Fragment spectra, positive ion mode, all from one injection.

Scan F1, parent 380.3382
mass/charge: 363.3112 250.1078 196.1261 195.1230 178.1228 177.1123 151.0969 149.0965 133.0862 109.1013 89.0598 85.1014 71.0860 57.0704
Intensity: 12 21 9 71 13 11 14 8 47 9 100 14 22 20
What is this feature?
Tentatively 3,6,9,12-Tetraoxatetracosan-1-ol, CCCCCCCCCCCCOCCOCCOCCOCCO or a related isomer (C20H42O5, [M+NH4]+). Confidence 0.66. Elutes at 355 s.
Peak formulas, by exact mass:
- 363.3112 C20H43O5+ loss of NH3
- 195.1230 C8H19O5+
- 151.0969 C6H15O4+
- 149.0965 C10H13O+
- 109.1013 C8H13+
- 85.1014 C6H13+
- 71.0860 C5H11+
- 57.0704 C4H9+
Possible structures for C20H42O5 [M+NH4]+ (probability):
- 3,6,9,12-Tetraoxatetracosan-1-ol, CCCCCCCCCCCCOCCOCCOCCOCCO, p=0.66
- 2-[2-[2-(2-dodecan-2-yloxyethoxy)ethoxy]ethoxy]ethanol, CCCCCCCCCCC(C)OCCOCCOCCOCCO, p=0.09
- 2-[2-[2-(2-dodecan-3-yloxyethoxy)ethoxy]ethoxy]ethanol, CCCCCCCCCC(CC)OCCOCCOCCOCCO, p=0.06
- something else, p=0.19

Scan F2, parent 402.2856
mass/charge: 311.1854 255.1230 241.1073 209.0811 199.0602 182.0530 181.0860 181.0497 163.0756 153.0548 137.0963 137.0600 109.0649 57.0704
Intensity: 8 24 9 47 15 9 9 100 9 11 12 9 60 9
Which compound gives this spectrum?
C21H40NO6+; most likely C21H36O6 as [M+NH4]+. No structure assigned. This scan alone may not settle the call. Confidence 0.90. Elutes at 353 s.
Peak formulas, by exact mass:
- 209.0811 C11H13O4+
- 199.0602 C9H11O5+
- 181.0860 C10H13O3+
- 181.0497 C9H9O4+
- 163.0756 C10H11O2+
- 153.0548 C8H9O3+
- 137.0963 C9H13O+
- 137.0600 C8H9O2+
- 109.0649 C7H9O+
- 57.0704 C4H9+
Possible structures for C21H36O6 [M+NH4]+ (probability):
- tributyl cyclohexane-1,2,4-tricarboxylate, CCCCOC(=O)C1CCC(C(=O)OCCCC)C(C(=O)OCCCC)C1, p=0.18
- tributyl cyclohexane-1,2,3-tricarboxylate, CCCCOC(=O)C1CCCC(C(=O)OCCCC)C1C(=O)OCCCC, p=0.11
- tributyl cyclohexane-1,3,5-tricarboxylate, CCCCOC(=O)C1CC(C(=O)OCCCC)CC(C(=O)OCCCC)C1, p=0.09
- tris(2-methylpropyl) cyclohexane-1,2,3-tricarboxylate, CC(C)COC(=O)C1CCCC(C(=O)OCC(C)C)C1C(=O)OCC(C)C, p=0.07
- tris(2-methylpropyl) cyclohexane-1,3,5-tricarboxylate, CC(C)COC(=O)C1CC(C(=O)OCC(C)C)CC(C(=O)OCC(C)C)C1, p=0.05
- something else, p=0.50

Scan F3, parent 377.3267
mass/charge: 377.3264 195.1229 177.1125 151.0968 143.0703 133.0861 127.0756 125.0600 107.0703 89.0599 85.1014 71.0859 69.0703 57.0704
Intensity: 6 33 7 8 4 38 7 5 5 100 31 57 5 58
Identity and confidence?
Tentatively 2-[2-[2-(2-tridecoxyethoxy)ethoxy]ethoxy]ethanol, CCCCCCCCCCCCCOCCOCCOCCOCCO or a related isomer (C21H44O5, [M+H]+). Likely class: Organooxygen compounds. Confidence 0.57. Elutes at 345 s.
Peak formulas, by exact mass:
- 377.3264 precursor
- 195.1229 C8H19O5+
- 151.0968 C6H15O4+
- 143.0703 C7H11O3+
- 127.0756 C7H11O2+
- 125.0600 C7H9O2+
- 107.0703 C4H11O3+
- 85.1014 C6H13+
- 71.0859 C5H11+
- 69.0703 C5H9+
- 57.0704 C4H9+
Possible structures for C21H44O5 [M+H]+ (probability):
- 2-[2-[2-(2-tridecoxyethoxy)ethoxy]ethoxy]ethanol, CCCCCCCCCCCCCOCCOCCOCCOCCO, p=0.57
- something else, p=0.43

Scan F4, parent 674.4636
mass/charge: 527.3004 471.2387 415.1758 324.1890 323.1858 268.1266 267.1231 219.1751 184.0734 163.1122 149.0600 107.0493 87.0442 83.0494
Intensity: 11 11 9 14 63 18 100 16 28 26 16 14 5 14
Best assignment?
Tentatively CC(C)(C)c1cc(CCC(=O)OCC(CO)(CO)COC(=O)CCc2cc(C(C)(C)C)c(O)c(C(C)(C)C)c2)cc(C(C)(C)C)c1O (C39H60O8, [M+NH4]+). Likely class: Benzene and substituted derivatives. Confidence 0.68. Elutes at 349 s.
Peak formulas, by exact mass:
- 323.1858 C18H27O5+
- 267.1231 C14H19O5+
- 219.1751 C15H23O+
- 184.0734 C9H12O4+•
- 163.1122 C11H15O+
- 149.0600 C9H9O2+
- 107.0493 C7H7O+
- 87.0442 C4H7O2+
- 83.0494 C5H7O+
Possible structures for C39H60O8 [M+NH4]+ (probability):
- CC(C)(C)c1cc(CCC(=O)OCC(CO)(CO)COC(=O)CCc2cc(C(C)(C)C)c(O)c(C(C)(C)C)c2)cc(C(C)(C)C)c1O, p=0.68
- something else, p=0.32

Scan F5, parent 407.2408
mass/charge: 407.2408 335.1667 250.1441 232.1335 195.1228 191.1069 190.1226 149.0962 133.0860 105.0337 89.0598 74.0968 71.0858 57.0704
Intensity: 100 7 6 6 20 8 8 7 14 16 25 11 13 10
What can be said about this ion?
Ion formula probably C21H36NaO6+. Another ion of the same compound would help confirm this. Confidence 0.80. Elutes at 356 s.
Peak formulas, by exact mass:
- 407.2408 precursor
- 195.1228 C8H19O5+
- 191.1069 C12H15O2+
- 149.0962 C10H13O+
- 105.0337 C7H5O+
- 71.0858 C5H11+
- 57.0704 C4H9+

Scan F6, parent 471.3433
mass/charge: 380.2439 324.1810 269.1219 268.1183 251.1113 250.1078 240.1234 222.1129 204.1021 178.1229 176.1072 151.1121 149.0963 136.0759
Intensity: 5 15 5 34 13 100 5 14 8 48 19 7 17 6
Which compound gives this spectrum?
Low-mass fragments fit 151.1121 C10H15O+, 149.0963 C10H13O+, 136.0759 C8H10NO+. Candidate ion formulas, none certain: C25H47N2O6+ (65% of fragment height). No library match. Elutes at 351 s.

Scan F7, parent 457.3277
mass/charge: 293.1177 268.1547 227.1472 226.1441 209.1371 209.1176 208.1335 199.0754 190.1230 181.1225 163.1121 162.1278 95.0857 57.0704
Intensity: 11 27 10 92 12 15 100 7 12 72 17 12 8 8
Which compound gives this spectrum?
Ion formula probably C24H45N2O6+. Confidence 0.62. Elutes at 350 s.
Peak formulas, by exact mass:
- 268.1547 C14H22NO4+
- 226.1441 C12H20NO3+
- 209.1176 C12H17O3+
- 208.1335 C12H18NO2+
- 199.0754 C13H11O2+
- 190.1230 C12H16NO+
- 181.1225 C11H17O2+
- 163.1121 C11H15O+
- 162.1278 C11H16N+
- 95.0857 C7H11+
- 57.0704 C4H9+

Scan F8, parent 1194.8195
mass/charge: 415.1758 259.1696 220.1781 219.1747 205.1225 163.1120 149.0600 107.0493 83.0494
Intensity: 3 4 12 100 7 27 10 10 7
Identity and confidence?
Tentatively Antioxidant 1010, CC(C)(C)c1cc(CCC(=O)OCC(COC(=O)CCc2cc(C(C)(C)C)c(O)c(C(C)(C)C)c2)(COC(=O)CCc2cc(C(C)(C)C)c(O)c(C(C)(C)C)c2)COC(=O)CCc2cc(C(C)(C)C)c(O)c(C(C)(C)C)c2)cc(C(C)(C)C)c1O (C73H108O12, [M+NH4]+). Confidence 0.56. Elutes at 349 s.
Peak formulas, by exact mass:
- 259.1696 C17H23O2+
- 219.1747 C15H23O+
- 205.1225 C13H17O2+
- 163.1120 C11H15O+
- 149.0600 C9H9O2+
- 107.0493 C7H7O+
- 83.0494 C5H7O+
Possible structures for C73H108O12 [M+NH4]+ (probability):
- Antioxidant 1010, CC(C)(C)c1cc(CCC(=O)OCC(COC(=O)CCc2cc(C(C)(C)C)c(O)c(C(C)(C)C)c2)(COC(=O)CCc2cc(C(C)(C)C)c(O)c(C(C)(C)C)c2)COC(=O)CCc2cc(C(C)(C)C)c(O)c(C(C)(C)C)c2)cc(C(C)(C)C)c1O, p=0.56
- something else, p=0.44

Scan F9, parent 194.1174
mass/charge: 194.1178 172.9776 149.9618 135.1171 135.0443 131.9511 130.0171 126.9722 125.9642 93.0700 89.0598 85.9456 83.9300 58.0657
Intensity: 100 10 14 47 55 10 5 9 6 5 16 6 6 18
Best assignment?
Ion formula probably C11H16NO2+. Confidence 0.80. Elutes at 348 s.
Peak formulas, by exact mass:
- 194.1178 precursor
- 135.1171 C10H15+ loss of CHNO2
- 135.0443 C8H7O2+ loss of C3H9N
- 93.0700 C7H9+
- 58.0657 C3H8N+
Possible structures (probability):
- (3-carboxyphenyl)methyl-trimethylazanium, C[N+](C)(C)Cc1cccc(C(=O)O)c1 as [M]+, p=0.30
- (4-carboxyphenyl)methyl-trimethylazanium, C[N+](C)(C)Cc1ccc(C(=O)O)cc1 as [M]+, p=0.17
- 1,3-Benzodioxolylbutanamine, CCC(N)Cc1ccc2c(c1)OCO2 as [M+H]+, p=0.07
- something else, p=0.46

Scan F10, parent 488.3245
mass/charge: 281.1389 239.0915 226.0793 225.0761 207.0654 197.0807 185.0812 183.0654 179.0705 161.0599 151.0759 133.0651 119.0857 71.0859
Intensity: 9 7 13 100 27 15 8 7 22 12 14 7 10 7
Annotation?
Low-mass fragments fit 151.0759 C9H11O2+, 119.0857 C9H11+, 71.0859 C5H11+. No formula scored well. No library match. Elutes at 347 s.

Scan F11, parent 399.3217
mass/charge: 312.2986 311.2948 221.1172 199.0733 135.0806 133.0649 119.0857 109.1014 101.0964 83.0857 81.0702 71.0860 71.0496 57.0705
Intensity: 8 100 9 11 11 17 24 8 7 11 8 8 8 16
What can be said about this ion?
Ion formula probably C22H43N2O4+. The call may need more than this one scan. Confidence 0.56. Elutes at 345 s.
Peak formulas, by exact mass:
- 311.2948 C20H39O2+ loss of C2H4N2O2
- 135.0806 C9H11O+
- 133.0649 C9H9O+
- 119.0857 C9H11+
- 109.1014 C8H13+
- 101.0964 C6H13O+
- 83.0857 C6H11+
- 81.0702 C6H9+
- 71.0860 C5H11+
- 71.0496 C4H7O+
- 57.0705 C4H9+

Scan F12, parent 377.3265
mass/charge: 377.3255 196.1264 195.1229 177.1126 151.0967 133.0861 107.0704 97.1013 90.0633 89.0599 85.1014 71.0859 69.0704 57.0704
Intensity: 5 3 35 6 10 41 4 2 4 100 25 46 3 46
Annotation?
Tentatively 2-[2-[2-(2-tridecoxyethoxy)ethoxy]ethoxy]ethanol, CCCCCCCCCCCCCOCCOCCOCCOCCO or a related isomer (C21H44O5, [M+H]+). Likely class: Organooxygen compounds. Confidence 0.58. Elutes at 356 s.
Peak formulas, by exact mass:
- 377.3255 precursor
- 195.1229 C8H19O5+
- 151.0967 C6H15O4+
- 107.0704 C4H11O3+
- 85.1014 C6H13+
- 71.0859 C5H11+
- 57.0704 C4H9+
Possible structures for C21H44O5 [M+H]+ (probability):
- 2-[2-[2-(2-tridecoxyethoxy)ethoxy]ethoxy]ethanol, CCCCCCCCCCCCCOCCOCCOCCOCCO, p=0.58
- something else, p=0.42

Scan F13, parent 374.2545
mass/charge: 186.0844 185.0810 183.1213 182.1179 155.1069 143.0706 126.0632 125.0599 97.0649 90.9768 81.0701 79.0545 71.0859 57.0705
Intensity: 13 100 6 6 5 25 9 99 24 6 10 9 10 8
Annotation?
C19H36NO6+; most likely C19H32O6 as [M+NH4]+. No structure assigned. Confidence 0.85. Elutes at 355 s.
Peak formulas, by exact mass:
- 185.0810 C9H13O4+
- 182.1179 C10H16NO2+
- 155.1069 C9H15O2+
- 143.0706 C7H11O3+
- 125.0599 C7H9O2+
- 97.0649 C6H9O+
- 81.0701 C6H9+
- 79.0545 C6H7+
- 71.0859 C5H11+
- 57.0705 C4H9+

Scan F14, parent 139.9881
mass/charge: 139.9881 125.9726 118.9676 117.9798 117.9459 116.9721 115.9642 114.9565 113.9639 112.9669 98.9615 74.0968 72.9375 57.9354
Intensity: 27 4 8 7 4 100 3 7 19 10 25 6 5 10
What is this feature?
Reads as inorganic or metal-containing ion. Confidence 0.80. Elutes at 348 s.

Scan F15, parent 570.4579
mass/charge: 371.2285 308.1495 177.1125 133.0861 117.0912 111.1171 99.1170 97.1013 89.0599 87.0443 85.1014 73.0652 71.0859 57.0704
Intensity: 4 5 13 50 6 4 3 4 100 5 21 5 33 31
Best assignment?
Tentatively CCCCCCCCCCCCCOCCOCCOCCOCCOCCOCCOCCOCCO or a related isomer (C29H60O9, [M+NH4]+). Likely class: Organooxygen compounds. Confidence 0.52. Elutes at 352 s.
Peak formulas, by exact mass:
- 371.2285 C16H35O9+
- 177.1125 C8H17O4+
- 133.0861 C6H13O3+
- 117.0912 C6H13O2+
- 97.1013 C7H13+
- 89.0599 C4H9O2+
- 87.0443 C4H7O2+
- 85.1014 C6H13+
- 73.0652 C4H9O+
- 71.0859 C5H11+
- 57.0704 C4H9+
Possible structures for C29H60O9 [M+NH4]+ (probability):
- CCCCCCCCCCCCCOCCOCCOCCOCCOCCOCCOCCOCCO, p=0.41
- CC(C)CCCCCCCCCCOCCOCCOCCOCCOCCOCCOCCOCCO, p=0.10
- something else, p=0.49

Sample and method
Species: Mus musculus
Acquired on: Q Exactive
Method: C18 positive mode DDA Q Exactive
Dataset: Maternal Infant Mouse Antibiotics
Keywords: antibiotics, milk
Repository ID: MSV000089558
